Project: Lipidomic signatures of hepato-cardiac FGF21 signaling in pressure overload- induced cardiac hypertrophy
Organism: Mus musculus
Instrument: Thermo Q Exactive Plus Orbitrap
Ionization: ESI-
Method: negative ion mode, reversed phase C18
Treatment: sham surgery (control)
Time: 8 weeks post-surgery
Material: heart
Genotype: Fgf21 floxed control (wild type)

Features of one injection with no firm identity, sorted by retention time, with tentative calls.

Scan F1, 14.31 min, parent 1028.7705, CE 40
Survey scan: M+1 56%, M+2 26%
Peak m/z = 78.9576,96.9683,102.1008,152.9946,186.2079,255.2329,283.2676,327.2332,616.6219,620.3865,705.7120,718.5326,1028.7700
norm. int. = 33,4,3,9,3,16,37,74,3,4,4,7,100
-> Likely formula C61H108NO9P ([M-H]-, ion C61H107NO9P-). Class: Glycerophospholipids.
Ranked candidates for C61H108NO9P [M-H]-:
CCC=CCC=CCC=CCC=CCC=CCC=CCCC(=O)OC(COC(=O)CCCCCCCCCCCCCCC)COP(=O)(O)OCCNC(=O)CCCCCCCCCCCCCCCCC, p=24%
CCC=CCC=CCC=CCC=CCC=CCC=CCCC(=O)OC(COC(=O)CCCCCCCCCCCCCCCCC)COP(=O)(O)OCCNC(=O)CCCCCCCCCCCCCCC, p=14%
CCC=CCC=CCC=CCC=CCC=CCC=CCCC(=O)OCC(COP(=O)(O)OCCNC(=O)CCCCCCCCCCCCCCCCC)OC(=O)CCCCCCCCCCCCCCC, p=7%
CCC=CCC=CCC=CCC=CCC=CCC=CCCC(=O)OCC(COP(=O)(O)OCCNC(=O)CCCCCCC)OC(=O)CCCCCCCCCCCCCCCCCCCCCCCCC, p=6%
CCC=CCC=CCC=CCC=CCC=CCC=CCCC(=O)OCC(COP(=O)(O)OCCNC(=O)CCCCCCCCC)OC(=O)CCCCCCCCCCCCCCCCCCCCCCC, p=4%
none of these, p=45%
Peaks:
1028.7700 precursor
705.7120 C47H93O3-
327.2332 C22H31O2-
255.2329 C16H31O2-

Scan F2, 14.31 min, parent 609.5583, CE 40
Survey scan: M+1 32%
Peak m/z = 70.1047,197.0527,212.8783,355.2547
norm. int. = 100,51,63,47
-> Best ion formula, uncertain: C37H73N2O4-. A better scan would help confirm this. Some main peaks are unassigned, so the spectrum may be mixed.

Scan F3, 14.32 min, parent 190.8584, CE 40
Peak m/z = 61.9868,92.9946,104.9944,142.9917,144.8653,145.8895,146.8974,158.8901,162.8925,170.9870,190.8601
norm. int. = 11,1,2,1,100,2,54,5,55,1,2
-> Reads as inorganic or metal-containing ion. The spectrum may be mixed.

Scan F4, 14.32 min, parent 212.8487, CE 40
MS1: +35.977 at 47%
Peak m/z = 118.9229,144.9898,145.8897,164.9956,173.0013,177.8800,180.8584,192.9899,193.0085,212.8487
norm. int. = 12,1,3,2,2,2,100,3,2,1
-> Reads as inorganic or metal-containing ion.

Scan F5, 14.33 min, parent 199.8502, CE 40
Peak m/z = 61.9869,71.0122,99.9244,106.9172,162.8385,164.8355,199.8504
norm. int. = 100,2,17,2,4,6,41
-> Reads as inorganic or metal-containing ion. A better scan would help confirm this.

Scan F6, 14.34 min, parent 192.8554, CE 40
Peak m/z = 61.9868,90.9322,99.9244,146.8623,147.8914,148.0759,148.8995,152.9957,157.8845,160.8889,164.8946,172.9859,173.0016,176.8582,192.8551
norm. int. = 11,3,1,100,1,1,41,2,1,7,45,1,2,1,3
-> Reads as inorganic or metal-containing ion.

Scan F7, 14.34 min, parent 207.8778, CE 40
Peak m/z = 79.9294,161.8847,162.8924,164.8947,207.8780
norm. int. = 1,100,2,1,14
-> Reads as inorganic or metal-containing ion. A better scan would help confirm this.

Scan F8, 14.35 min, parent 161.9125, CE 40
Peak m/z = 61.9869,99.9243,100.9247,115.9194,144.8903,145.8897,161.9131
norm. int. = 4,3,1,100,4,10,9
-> Reads as inorganic or metal-containing ion. The spectrum may be mixed.

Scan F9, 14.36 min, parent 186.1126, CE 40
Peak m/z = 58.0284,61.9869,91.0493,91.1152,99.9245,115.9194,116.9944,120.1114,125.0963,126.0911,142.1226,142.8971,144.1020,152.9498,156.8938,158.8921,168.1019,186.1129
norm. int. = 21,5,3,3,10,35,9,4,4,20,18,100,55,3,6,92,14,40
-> Best ion formula, uncertain: C9H16NO3-. Some main peaks are unassigned, so the spectrum may be mixed.

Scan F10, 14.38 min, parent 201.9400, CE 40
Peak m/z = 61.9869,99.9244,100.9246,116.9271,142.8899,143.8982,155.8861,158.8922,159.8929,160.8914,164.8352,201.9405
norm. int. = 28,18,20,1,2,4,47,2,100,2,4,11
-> Reads as inorganic or metal-containing ion. The spectrum may be mixed.

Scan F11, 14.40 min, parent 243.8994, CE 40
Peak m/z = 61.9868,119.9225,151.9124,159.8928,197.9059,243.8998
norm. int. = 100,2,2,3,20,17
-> Reads as inorganic or metal-containing ion. A better scan would help confirm this.

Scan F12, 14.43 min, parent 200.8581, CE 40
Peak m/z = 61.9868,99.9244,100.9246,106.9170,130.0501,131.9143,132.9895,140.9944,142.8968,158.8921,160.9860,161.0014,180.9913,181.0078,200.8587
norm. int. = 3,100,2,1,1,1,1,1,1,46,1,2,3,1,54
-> Reads as inorganic or metal-containing ion.

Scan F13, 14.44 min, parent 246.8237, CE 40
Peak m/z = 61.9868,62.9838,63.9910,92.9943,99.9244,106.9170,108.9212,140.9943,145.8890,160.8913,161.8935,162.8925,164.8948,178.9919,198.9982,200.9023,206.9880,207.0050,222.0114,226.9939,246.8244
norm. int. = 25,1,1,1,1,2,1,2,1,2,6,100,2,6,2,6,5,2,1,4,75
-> Reads as inorganic or metal-containing ion.

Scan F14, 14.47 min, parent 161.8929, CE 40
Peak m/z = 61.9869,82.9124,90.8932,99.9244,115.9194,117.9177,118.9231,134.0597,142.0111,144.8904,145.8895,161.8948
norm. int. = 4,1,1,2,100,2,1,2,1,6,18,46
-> Reads as inorganic or metal-containing ion. The spectrum may be mixed.

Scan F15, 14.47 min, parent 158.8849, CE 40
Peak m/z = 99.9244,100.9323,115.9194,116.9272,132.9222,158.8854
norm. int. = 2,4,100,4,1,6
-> Reads as inorganic or metal-containing ion. The spectrum may be mixed.

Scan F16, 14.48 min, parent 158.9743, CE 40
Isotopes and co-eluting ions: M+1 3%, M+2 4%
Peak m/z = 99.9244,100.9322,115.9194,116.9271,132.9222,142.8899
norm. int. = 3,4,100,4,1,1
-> Reads as inorganic or metal-containing ion.

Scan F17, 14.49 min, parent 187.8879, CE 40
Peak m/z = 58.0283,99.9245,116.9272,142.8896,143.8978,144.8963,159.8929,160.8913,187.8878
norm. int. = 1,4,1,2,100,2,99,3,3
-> Reads as inorganic or metal-containing ion.

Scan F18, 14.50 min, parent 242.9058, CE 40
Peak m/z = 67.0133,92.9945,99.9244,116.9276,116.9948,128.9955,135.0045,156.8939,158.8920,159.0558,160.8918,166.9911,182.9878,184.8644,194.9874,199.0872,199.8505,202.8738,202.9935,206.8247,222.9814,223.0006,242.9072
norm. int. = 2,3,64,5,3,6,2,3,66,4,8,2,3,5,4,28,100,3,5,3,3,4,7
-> Reads as inorganic or metal-containing ion. The spectrum may be mixed.

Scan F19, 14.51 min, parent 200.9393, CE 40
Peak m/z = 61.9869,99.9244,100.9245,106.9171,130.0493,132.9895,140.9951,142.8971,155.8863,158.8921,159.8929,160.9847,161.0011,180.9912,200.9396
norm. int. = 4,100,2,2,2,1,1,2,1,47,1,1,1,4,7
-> Reads as inorganic or metal-containing ion. The spectrum may be mixed.
